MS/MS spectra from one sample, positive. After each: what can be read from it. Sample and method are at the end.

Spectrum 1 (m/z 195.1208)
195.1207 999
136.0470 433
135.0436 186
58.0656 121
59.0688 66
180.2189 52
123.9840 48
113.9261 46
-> Composition C11H16NO2+; not identified further. The selected precursor is its M+1 isotope peak. Retention 8 s.

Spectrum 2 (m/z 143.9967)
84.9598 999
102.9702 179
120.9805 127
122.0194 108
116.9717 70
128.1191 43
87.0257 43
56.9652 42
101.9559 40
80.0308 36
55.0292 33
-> Likely inorganic or metal-containing ion. Retention 9 s.

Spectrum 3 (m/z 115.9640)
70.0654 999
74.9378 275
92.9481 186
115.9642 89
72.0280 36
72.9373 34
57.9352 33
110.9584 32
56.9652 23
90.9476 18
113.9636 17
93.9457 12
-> Likely nickel adduct ion: NiC2H4NO+. A better scan would help confirm this. Retention 14 s.

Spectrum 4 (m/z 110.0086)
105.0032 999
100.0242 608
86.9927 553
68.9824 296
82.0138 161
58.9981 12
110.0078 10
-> Likely magnesium adduct ion: MgC3H4NO2+. Retention 15 s.

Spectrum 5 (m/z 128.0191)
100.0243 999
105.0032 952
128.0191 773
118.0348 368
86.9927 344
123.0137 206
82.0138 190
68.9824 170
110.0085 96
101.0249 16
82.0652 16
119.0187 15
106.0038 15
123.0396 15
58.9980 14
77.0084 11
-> Likely magnesium adduct ion: MgC3H6NO3+. Retention 15 s.

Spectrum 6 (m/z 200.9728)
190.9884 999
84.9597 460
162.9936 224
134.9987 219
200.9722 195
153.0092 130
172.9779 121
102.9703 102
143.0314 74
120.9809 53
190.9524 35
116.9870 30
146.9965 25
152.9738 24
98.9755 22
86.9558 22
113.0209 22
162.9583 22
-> Likely calcium adduct ion: CaC8H3NO3+. Retention 15 s.

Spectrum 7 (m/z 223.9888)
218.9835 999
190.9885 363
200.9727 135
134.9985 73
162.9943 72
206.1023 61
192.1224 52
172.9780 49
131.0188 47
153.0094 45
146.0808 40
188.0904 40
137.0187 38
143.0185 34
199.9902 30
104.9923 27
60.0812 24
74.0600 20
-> Likely metal adduct ion. Retention 15 s.

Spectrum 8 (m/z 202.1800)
202.1799 999 C11H24NO2+ (precursor)
102.0913 541 C5H12NO+
143.0314 528
62.0604 199 C2H8NO+
113.0208 99
112.0368 78
84.9598 34
85.0648 33 C5H9O+
123.1168 29 C9H15+ loss of C2H9NO2
62.9821 25
172.0579 24
143.0699 22
146.1174 20
137.0187 19
161.0298 18
123.0791 17
84.0808 17
57.0703 17
-> Likely 4-Hydroxy-1-(2-hydroxyethyl)-2,2,6,6-tetramethylpiperidine, CC1(C)CC(O)CC(C)(C)N1CCO or a close isomer (C11H23NO2, [M+H]+). Retention 17 s.
Possible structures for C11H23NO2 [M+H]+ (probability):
  4-Hydroxy-1-(2-hydroxyethyl)-2,2,6,6-tetramethylpiperidine, CC1(C)CC(O)CC(C)(C)N1CCO 47%
  something else 53%

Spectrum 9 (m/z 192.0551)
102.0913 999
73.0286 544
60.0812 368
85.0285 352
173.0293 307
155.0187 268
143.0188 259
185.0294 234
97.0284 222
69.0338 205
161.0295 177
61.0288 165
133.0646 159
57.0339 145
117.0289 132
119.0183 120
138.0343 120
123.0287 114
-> By mass alone: 97.0284 C5H5O2+, 85.0285 C4H5O2+, 73.0286 C3H5O2+, 69.0338 C4H5O+, 61.0288 C2H5O2+, 60.0812 C3H10N+, 57.0339 C3H5O+. Possible markers: 85.0285 (the acylcarnitine marker). Retention 17 s.

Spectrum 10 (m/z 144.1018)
144.1019 999 C7H14NO2+ (precursor)
70.0654 421 C4H8N+ loss of C3H6O2
97.0283 125
58.0656 122 C3H8N+ loss of C4H6O2
120.0196 113
85.0648 103 C5H9O+ loss of C2H5NO
84.9597 79
126.0370 66
113.0293 62
112.0868 53
59.0734 53
121.0163 52
98.0600 51 C5H8NO+ loss of C2H6O
84.0809 44 C5H10N+ loss of C2H4O2
72.0446 41 C3H6NO+ loss of C4H8O
84.0444 41 C4H6NO+ loss of C3H8O
86.0964 39 C5H12N+ loss of C2H2O2
96.0443 36 C5H6NO+ loss of C2H8O
-> Tentative composition C7H14NO2+. Retention 17 s.

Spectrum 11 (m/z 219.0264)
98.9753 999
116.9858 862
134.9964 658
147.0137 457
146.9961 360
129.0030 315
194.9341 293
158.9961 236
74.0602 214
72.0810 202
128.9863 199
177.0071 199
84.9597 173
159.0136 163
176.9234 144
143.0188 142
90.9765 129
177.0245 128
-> Tentative composition C9H8NaO5+. This ion alone may not settle the call. Some main peaks are unassigned, so the spectrum may be mixed. Retention 19 s.

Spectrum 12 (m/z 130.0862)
84.0808 999 C5H10N+ loss of CH2O2
70.0654 608 C4H8N+ loss of C2H4O2
130.0862 339 C6H12NO2+ (precursor)
71.0494 181 C4H7O+ loss of C2H5NO
60.0560 98
112.0868 89
84.0445 85 C4H6NO+ loss of C2H6O
107.0008 41
102.0218 40
88.0757 22
120.0321 16
56.0499 15
56.9652 11
88.9904 11
-> [M+H]+ of C6H11NO2; best candidate, uncertain: Pipecolic acid, O=C(O)C1CCCCN1. Retention 19 s.
Possible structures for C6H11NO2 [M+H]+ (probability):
  Pipecolic acid, O=C(O)C1CCCCN1 59%
  something else 41%

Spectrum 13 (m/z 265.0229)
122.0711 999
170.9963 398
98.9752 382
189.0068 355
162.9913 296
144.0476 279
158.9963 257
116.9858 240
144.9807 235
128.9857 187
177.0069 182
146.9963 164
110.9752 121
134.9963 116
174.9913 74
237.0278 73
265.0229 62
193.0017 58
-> Likely calcium adduct ion: CaC7H13O8+. A better scan would help confirm this. Retention 20 s.

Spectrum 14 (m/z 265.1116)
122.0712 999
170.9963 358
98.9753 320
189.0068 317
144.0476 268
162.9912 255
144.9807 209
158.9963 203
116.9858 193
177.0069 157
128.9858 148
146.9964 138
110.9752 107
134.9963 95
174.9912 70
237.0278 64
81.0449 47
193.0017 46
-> Composition C12H17N4OS+; not identified further. Some main peaks are unassigned, so the spectrum may be mixed. Retention 20 s.

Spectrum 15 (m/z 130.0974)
84.0808 999
70.0654 816 C4H8N+ loss of CH4N2O
71.0494 260 C4H7O+ loss of CH5N3
130.0972 237 C5H12N3O+ (precursor)
60.0560 135
112.0868 123 C5H10N3+ loss of H2O
84.0444 98 C4H6NO+ loss of CH6N2
102.0218 48
107.0007 42
88.0757 30
56.0499 17
120.0324 16
88.9902 15
-> Composition C5H12N3O+; not identified further. Retention 20 s.
Possible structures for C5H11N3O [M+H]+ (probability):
  4-guanidinobutanal, N=C(N)NCCCC=O 24%
  2-hydroxypyrrolidine-1-carboximidamide, N=C(N)N1CCCC1O 4%
  something else 72%

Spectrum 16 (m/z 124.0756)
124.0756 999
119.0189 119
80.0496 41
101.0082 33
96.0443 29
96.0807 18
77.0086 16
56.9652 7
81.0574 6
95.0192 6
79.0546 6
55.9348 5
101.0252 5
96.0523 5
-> Likely formula C7H9NO ([M+H]+, ion C7H10NO+). Retention 21 s.

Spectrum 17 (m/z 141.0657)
123.0552 999 C6H7N2O+ loss of H2O
81.0449 266 C4H5N2+ loss of C2H4O2
109.0284 193
141.0653 175 C6H9N2O2+ (precursor)
95.0603 158 C5H7N2+ loss of CH2O2
113.9637 61
56.9659 54
131.9743 31
72.9374 24
90.9477 24
116.9660 20
100.0246 18
99.0555 18
117.9902 13
130.9814 13
70.0660 13
119.0188 11
118.0351 10
-> [M+H]+ of C6H8N2O2; best candidate, uncertain: imidazole propionate, O=C(O)CCc1c[nH]cn1. Class: Azoles. Retention 22 s.
Possible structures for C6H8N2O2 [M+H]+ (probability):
  imidazole propionate, O=C(O)CCc1c[nH]cn1 52%
  2-(1,2-dihydropyrazin-2-yl)acetic acid, O=C(O)CC1C=NC=CN1 5%
  something else 43%

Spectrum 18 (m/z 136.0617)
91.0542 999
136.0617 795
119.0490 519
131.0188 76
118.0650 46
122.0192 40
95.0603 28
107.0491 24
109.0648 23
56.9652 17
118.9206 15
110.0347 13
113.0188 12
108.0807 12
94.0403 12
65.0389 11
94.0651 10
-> Composition C5H6N5+; not identified further. Retention 23 s.

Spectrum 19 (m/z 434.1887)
434.1898 999 C17H32N5O4S2+ (precursor)
169.0970 429 C8H13N2O2+
201.0688 276
72.0810 185 C4H10N+
127.0864 138 C6H11N2O+
323.1568 136 C12H27N4O2S2+
416.1764 80
70.0652 71 C4H8N+
306.1302 67 C12H24N3O2S2+
272.1443 51
112.0386 51 C5H6NO2+
392.1797 48
235.0575 46
112.1121 45 C7H14N+
183.1130 43 C9H15N2O2+
257.1975 41 C12H25N4O2+
110.0964 40 C7H12N+
374.1685 39 C15H28N5O2S2+ loss of C2H4O2
-> Likely formula C17H31N5O4S2 ([M+H]+, ion C17H32N5O4S2+). Class: Carboxylic acids and derivatives. Retention 26 s.

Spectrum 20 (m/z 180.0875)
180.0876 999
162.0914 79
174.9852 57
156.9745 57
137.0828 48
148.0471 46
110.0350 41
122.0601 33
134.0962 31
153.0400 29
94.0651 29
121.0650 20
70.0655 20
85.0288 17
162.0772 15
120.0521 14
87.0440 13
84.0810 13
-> Composition C7H10N5O+; not identified further. A better scan would help confirm this. Retention 26 s.

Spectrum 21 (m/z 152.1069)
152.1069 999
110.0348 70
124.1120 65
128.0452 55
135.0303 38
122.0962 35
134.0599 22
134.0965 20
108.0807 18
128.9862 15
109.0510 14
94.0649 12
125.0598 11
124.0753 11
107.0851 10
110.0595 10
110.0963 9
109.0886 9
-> Composition C9H14NO+; not identified further. A better scan would help confirm this. Retention 29 s.

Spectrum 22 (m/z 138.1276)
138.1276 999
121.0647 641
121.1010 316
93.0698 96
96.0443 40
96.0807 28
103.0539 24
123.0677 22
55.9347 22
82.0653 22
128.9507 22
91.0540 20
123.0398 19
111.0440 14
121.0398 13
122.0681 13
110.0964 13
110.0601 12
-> Composition C9H16N+; not identified further. Retention 29 s.

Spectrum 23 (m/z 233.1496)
74.0603 999 C3H8NO+
86.0965 309 C5H12N+
132.1017 290 C6H14NO2+
187.1439 230 C9H19N2O2+ loss of CH2O2
233.1478 115 C10H21N2O4+ (precursor)
215.0890 85
56.0499 74 C3H6N+
101.0709 68 C4H9N2O+
70.0654 47 C4H8N+
215.1393 40 C10H19N2O3+ loss of H2O
112.0871 36
84.0443 34
84.9598 27
169.1333 23
58.0656 22
143.1184 18
57.0340 16
-> Likely formula C10H20N2O4 ([M+H]+, ion C10H21N2O4+). Retention 33 s.
Possible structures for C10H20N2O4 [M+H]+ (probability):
  Threonylleucine, CC(C)CC(NC(=O)C(N)C(C)O)C(=O)O 30%
  Thr-Ile, CCC(C)C(NC(=O)C(N)C(C)O)C(=O)O 10%
  something else 60%

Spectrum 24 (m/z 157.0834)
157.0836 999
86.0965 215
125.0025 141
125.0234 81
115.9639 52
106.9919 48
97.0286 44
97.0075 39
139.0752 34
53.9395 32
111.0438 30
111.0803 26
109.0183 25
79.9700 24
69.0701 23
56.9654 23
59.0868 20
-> By mass alone: 111.0438 C6H7O2+, 97.0286 C5H5O2+. Retention 34 s.

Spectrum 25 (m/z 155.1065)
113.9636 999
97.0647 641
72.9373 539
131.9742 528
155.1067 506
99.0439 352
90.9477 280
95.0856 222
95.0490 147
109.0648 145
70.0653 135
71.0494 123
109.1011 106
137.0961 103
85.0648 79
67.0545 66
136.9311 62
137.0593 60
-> Losses from the precursor: CH2O2 to 109.1011, C2H6O to 109.0648, C4H8 to 99.0439, C2H4O2 to 95.0856. By mass alone: 137.0961 C9H13O+, 109.1011 C8H13+, 109.0648 C7H9O+, 99.0439 C5H7O2+, 97.0647 C6H9O+, 95.0856 C7H11+, 95.0490 C6H7O+, 85.0648 C5H9O+, 71.0494 C4H7O+, 67.0545 C5H7+. Retention 36 s.

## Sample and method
Source given for the study: environmental samples
Mass spectrometer: Q Exactive
Preparation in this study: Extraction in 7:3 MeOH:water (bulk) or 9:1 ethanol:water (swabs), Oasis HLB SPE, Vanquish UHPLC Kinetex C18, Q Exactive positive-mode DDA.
Method: C18 reversed-phase, positive mode, Q Exactive DDA
Data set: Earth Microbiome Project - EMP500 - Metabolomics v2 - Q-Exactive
